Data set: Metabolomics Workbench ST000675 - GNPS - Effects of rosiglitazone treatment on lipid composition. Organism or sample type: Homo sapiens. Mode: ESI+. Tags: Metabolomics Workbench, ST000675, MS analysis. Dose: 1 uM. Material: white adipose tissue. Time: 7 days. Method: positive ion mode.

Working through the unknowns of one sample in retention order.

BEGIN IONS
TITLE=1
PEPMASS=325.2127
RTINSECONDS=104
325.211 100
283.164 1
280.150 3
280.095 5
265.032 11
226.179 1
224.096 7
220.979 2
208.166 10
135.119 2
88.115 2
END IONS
Tentative composition C20H30NaO2+. This ion alone may not settle the call.

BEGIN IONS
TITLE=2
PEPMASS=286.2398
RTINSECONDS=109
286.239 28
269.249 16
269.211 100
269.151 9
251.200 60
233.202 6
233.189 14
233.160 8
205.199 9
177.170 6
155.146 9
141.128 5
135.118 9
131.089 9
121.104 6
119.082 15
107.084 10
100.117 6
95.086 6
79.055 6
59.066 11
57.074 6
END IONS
Small ions: 95.086 C7H11+, 79.055 C6H7+. Ranked ion formulas (unconfirmed): C16H32NO3+, score 0.52. If right, neutral C16H31NO3, [M+H]+.

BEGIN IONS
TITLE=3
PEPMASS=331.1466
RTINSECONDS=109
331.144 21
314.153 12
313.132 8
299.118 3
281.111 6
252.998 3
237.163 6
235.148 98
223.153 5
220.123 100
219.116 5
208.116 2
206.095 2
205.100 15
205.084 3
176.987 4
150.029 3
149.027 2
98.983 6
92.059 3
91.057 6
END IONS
Ranked ion formulas (unconfirmed): C18H23N2O2S+, score 0.59. If right, neutral C18H22N2O2S, [M+H]+.

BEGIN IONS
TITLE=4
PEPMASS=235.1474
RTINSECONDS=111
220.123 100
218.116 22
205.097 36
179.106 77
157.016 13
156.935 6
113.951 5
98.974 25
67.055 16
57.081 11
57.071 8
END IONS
Small ions: 67.055 C5H7+, 57.071 C4H9+.

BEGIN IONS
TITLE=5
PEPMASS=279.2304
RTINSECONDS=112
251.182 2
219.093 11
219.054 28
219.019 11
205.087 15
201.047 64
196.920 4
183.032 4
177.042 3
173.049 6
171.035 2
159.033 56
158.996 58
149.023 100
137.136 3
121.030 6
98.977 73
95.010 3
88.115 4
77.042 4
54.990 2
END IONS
Tentative composition C18H31O2+. The call may need more than this one scan. Some main peaks are unassigned, so the spectrum may be mixed.

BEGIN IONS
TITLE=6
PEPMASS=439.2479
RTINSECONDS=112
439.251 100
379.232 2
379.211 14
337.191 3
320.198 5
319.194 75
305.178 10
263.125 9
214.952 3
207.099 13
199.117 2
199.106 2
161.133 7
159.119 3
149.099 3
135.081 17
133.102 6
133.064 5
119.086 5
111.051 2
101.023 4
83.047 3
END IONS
Small ions: 161.133 C12H17+, 133.102 C10H13+, 119.086 C9H11+.

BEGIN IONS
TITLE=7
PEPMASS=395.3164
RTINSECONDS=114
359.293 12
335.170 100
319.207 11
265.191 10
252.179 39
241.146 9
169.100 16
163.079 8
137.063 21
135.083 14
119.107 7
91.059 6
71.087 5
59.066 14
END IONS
Small ions: 119.107 C6H15O2+, 71.087 C5H11+.

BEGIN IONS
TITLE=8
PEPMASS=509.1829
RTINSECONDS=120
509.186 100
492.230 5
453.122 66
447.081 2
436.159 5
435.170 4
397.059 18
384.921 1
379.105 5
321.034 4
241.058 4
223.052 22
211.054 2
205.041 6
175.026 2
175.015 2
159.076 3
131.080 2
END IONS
Reads as metal adduct ion.
